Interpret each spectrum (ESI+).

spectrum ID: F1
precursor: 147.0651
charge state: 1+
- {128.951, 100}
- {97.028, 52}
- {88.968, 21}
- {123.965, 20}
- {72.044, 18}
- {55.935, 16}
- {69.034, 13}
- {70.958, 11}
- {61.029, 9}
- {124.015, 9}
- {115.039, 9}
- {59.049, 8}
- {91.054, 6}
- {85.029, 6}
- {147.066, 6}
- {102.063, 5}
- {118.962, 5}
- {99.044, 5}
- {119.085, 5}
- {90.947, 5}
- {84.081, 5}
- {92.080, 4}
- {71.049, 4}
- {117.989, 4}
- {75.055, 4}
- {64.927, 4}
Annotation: Tentative composition C6H11O4+. It comes off at 178 s.

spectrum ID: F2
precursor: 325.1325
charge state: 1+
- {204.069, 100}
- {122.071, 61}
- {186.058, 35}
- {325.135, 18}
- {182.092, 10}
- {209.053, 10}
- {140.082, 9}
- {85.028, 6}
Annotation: Candidate ion formulas, none certain: C14H21N4O3S+ (score 0.78, explains 91%). The first would be C14H20N4O3S as [M+H]+. Assuming C14H21N4O3S+: fragments: 204.069 C8H14NO3S+, 186.058 C8H12NO2S+, 182.092 C8H12N3O2+, 140.082 C6H10N3O+, 122.071 C6H8N3+, 85.028 C4H5O2+. It comes off at 117 s.

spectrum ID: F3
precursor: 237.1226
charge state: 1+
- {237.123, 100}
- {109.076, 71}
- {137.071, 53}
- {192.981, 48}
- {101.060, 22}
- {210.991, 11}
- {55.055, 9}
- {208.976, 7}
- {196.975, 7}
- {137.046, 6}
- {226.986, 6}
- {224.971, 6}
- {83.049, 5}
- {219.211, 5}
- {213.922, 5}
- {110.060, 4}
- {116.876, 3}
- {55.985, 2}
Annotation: Fragments with one fitting formula: 137.071 C7H9N2O+, 110.060 C6H8NO+, 109.076 C6H9N2+, 101.060 C5H9O2+, 83.049 C5H7O+, 55.055 C4H7+. It comes off at 174 s.

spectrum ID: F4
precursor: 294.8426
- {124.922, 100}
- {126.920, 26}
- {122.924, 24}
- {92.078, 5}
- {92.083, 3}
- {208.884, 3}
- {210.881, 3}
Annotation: Likely inorganic or metal-containing ion. It comes off at 86 s.

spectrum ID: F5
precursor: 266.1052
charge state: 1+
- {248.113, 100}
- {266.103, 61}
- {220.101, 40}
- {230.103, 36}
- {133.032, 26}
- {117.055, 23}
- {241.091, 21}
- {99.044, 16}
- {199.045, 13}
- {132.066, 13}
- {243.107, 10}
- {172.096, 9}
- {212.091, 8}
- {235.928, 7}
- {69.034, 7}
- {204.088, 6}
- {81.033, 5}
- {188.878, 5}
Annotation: Neutral losses: CH2O2 to 220.101. Fragments with one fitting formula: 132.066 C5H10NO3+, 117.055 C5H9O3+, 99.044 C5H7O2+, 81.033 C5H5O+, 69.034 C4H5O+. It comes off at 90 s.

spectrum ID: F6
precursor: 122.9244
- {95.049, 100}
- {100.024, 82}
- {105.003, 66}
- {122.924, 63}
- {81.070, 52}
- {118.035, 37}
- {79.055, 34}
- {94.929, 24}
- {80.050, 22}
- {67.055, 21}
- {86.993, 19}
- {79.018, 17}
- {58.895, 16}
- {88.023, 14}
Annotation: Neutral losses: CO to 94.929. It comes off at 80 s.

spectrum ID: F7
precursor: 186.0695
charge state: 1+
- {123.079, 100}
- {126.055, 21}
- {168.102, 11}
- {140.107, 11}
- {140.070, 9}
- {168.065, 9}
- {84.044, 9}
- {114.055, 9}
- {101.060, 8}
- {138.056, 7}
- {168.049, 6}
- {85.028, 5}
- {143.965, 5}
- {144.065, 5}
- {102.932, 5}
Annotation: Fragments with one fitting formula: 84.044 C4H6NO+. It comes off at 149 s.

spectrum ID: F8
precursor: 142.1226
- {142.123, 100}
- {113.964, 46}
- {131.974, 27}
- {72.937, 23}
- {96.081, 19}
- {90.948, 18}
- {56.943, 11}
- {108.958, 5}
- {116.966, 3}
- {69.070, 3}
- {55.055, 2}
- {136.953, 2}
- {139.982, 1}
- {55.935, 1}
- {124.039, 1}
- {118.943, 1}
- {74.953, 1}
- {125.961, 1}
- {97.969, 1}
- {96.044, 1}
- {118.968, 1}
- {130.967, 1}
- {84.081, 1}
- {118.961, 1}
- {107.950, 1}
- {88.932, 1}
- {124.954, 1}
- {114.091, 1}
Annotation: Likely inorganic or metal-containing ion. It comes off at 149 s.

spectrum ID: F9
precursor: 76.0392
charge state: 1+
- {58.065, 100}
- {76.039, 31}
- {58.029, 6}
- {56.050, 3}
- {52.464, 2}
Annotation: The ion is C2H6NO2+. Much of the strong signal is not assigned to this ion. It comes off at 89 s.

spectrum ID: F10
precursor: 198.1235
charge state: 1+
- {198.124, 100} "C9H16N3O2+ (precursor)"
- {154.134, 58} "C8H16N3+ (CO2 lost)"
- {95.060, 47} "C5H7N2+ (C4H9NO2 lost)"
- {174.972, 30}
- {60.081, 18} "C3H10N+ protonated trimethylamine"
- {174.985, 18}
- {83.060, 12} "C4H7N2+ (*Cc1cnc[nH]1)"
- {181.097, 10} "C9H13N2O2+ (NH3 lost)"
- {163.087, 5} "C9H11N2O+ (H2O + NH3 lost)"
- {109.076, 3} "C6H9N2+ (C3H7NO2 lost)"
- {91.054, 3} "C7H7+ (C2H9N3O2 lost)"
- {170.081, 3}
- {94.065, 2}
Annotation: [M+H]+ of C9H15N3O2, probably Hercynine, C[N+](C)(C)C(Cc1cnc[nH]1)C(=O)[O-]. It comes off at 89 s.
Candidates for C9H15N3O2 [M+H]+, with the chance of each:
- Hercynine, C[N+](C)(C)C(Cc1cnc[nH]1)C(=O)[O-] 70%
- other 30%

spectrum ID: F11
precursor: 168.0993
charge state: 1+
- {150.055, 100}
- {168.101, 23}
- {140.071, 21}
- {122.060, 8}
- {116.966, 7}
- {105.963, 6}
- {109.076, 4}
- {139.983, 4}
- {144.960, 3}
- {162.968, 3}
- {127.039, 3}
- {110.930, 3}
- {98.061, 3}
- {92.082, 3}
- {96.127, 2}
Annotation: The ion is C7H15NNaO2+. Another ion of the same compound would help confirm this. It comes off at 160 s.

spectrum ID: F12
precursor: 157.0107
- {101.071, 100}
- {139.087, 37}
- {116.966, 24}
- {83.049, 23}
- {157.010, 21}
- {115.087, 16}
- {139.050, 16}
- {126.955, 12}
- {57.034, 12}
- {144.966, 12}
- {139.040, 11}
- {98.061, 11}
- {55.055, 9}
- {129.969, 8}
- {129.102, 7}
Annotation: Fragments with one fitting formula: 57.034 C3H5O+. It comes off at 132 s.

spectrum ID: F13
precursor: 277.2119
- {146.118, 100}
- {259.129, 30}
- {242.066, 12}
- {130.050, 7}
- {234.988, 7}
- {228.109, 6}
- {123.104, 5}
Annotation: Fragments with one fitting formula: 146.118 C7H16NO2+. Candidate ion formulas, none certain: C13H29N2O4+ (score 0.15, explains 52%). It comes off at 111 s.

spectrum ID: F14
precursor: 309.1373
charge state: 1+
- {188.074, 100} "C8H14NO2S+ (C6H7N3 lost)"
- {122.071, 35} "C6H8N3+ (*Cc1cnc(C)nc1N)"
- {170.064, 26} "C8H12NOS+ (C6H9N3O lost)"
- {309.137, 13} "C14H21N4O2S+ (precursor)"
- {248.969, 8}
- {236.191, 6}
- {143.891, 6}
- {148.046, 6}
- {55.045, 5}
Annotation: [M]+ of C14H21N4O2S, probably Cc1ncc(C[n+]2c(CCO)sc(CCO)c2C)c(N)n1. It comes off at 134 s.
Candidates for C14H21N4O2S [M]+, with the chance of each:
- Cc1ncc(C[n+]2c(CCO)sc(CCO)c2C)c(N)n1 74%
- other 26%

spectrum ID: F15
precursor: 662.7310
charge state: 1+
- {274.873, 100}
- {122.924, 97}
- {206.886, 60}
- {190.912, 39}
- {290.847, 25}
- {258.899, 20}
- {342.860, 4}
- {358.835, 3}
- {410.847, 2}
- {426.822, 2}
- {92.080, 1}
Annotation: Likely inorganic or metal-containing ion. It comes off at 85 s.

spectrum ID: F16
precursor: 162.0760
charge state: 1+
- {162.076, 100} "C6H12NO4+ (precursor)"
- {144.066, 55} "C6H10NO3+ (H2O lost)"
- {127.075, 48}
- {84.044, 38} "C4H6NO+ (C2H6O3 lost)"
- {79.054, 37}
- {81.070, 34}
- {97.028, 34} "C5H5O2+ (CH7NO2 lost)"
- {96.044, 30} "C5H6NO+ (CH6O3 lost)"
- {72.044, 25} "C3H6NO+ (C3H6O3 lost)"
- {109.065, 22}
- {126.055, 22} "C6H8NO2+ (2 H2O lost)"
- {144.102, 20}
- {145.086, 19}
- {85.065, 17} "C5H9O+ (CH3NO3 lost)"
- {60.045, 14} "C2H6NO+ (C4H6O3 lost)"
- {98.060, 14} "C5H8NO+ (CH2O2 + H2O lost)"
- {114.055, 14} "C5H8NO2+ (CH4O2 lost)"
- {115.039, 14} "C5H7O3+ (CH5NO lost)"
- {126.091, 14}
- {127.039, 12} "C6H7O3+ (H2O + NH3 lost)"
- {85.028, 11} "C4H5O2+ (C2H7NO2 lost)"
- {69.034, 10} "C4H5O+ (C2H7NO3 lost)"
- {102.055, 9} "C4H8NO2+ (C2H4O2 lost)"
- {91.054, 8}
- {116.071, 8} "C5H10NO2+ (CH2O2 lost)"
- {80.049, 6} "C5H6N+ (CH6O4 lost)"
- {82.065, 6} "C5H8N+ (CH4O4 lost)"
- {56.050, 5} "C3H6N+ (C3H6O4 lost)"
Annotation: Likely Glucosamine, NC1C(O)OC(CO)C(O)C1O or a close isomer (C6H13NO5, [M+H-H2O]+). It comes off at 88 s.
Candidates, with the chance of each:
- Glucosamine, NC1C(O)OC(CO)C(O)C1O as [M+H-H2O]+ 46%
- 3-amino-3-deoxy-glucopyranose, NC1C(O)C(O)OC(CO)C1O as [M+H-H2O]+ 11%
- 2-amino-3,4,5,6-tetrahydroxyhexanal, NC(C=O)C(O)C(O)C(O)CO as [M+H-H2O]+ 6%
- 4-deoxy-4-amino-beta-glucose, NC1C(CO)OC(O)C(O)C1O as [M+H-H2O]+ 5%
- 4-amino-6,8-dioxabicyclo[3.2.1]octane-2,3-diol, NC1C2OCC(O2)C(O)C1O as [M+H]+ 5%
- other 27%

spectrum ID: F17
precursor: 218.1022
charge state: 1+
- {218.102, 100} "C9H16NO5+ (precursor)"
- {172.097, 76} "C8H14NO3+ (CH2O2 lost)"
- {200.092, 43} "C9H14NO4+ (H2O lost)"
- {200.128, 29}
- {158.082, 21} "C7H12NO3+ (C2H4O2 lost)"
- {145.074, 10}
- {102.055, 9} "C4H8NO2+ (C5H8O3 lost)"
- {154.086, 9} "C8H12NO2+ (CH2O2 + H2O lost)"
- {81.033, 7} "C5H5O+ (C4H11NO4 lost)"
- {182.081, 7} "C9H12NO3+ (2 H2O lost)"
- {190.108, 6} "C8H16NO4+ (CO lost)"
- {90.055, 5} "C3H8NO2+ (C6H8O3 lost)"
- {181.951, 5}
- {101.071, 5}
- {163.940, 4}
- {58.065, 4} "C3H8N+ (C6H8O5 lost)"
- {74.060, 4} "C3H8NO+ (C6H8O4 lost)"
- {128.071, 4} "C6H10NO2+ (C3H6O3 lost)"
- {144.066, 3} "C6H10NO3+ (C3H6O2 lost)"
- {115.063, 3}
- {70.065, 3} "C4H8N+ (C5H8O5 lost)"
- {129.065, 3}
- {199.998, 3}
Annotation: C9H16NO5+; most likely C9H15NO5 as [M+H]+. No structure assigned. Likely class: Carboxylic acids and derivatives. It comes off at 133 s.
Candidates, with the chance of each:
- CC(C(=O)O)N1CC(O)C(O)C(O)C1CO as [M+H-H2O]+ 7%
- O=C(O)C1CCC(O)C2C(O)C(O)CN12 as [M+H]+ 6%
- other 87%

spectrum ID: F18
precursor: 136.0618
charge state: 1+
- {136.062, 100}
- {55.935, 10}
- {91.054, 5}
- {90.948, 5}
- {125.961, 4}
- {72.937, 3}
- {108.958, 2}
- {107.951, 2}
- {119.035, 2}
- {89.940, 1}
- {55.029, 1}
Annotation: Likely inorganic or metal-containing ion. It comes off at 155 s.

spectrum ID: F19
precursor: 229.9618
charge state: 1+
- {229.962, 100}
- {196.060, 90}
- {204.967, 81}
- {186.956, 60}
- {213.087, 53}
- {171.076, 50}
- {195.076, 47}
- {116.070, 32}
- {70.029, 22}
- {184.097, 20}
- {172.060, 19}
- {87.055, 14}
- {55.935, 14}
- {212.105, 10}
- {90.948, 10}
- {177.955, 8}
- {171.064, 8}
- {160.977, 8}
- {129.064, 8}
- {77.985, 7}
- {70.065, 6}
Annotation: Neutral losses: HNCO to 186.956. It comes off at 158 s.

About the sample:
Organism: Homo sapiens
Preparation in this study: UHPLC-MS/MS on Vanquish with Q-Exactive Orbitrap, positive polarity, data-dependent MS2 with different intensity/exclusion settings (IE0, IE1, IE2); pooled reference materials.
Extract: lyophilized
Material: stool
Treatment: vegan diet
Method: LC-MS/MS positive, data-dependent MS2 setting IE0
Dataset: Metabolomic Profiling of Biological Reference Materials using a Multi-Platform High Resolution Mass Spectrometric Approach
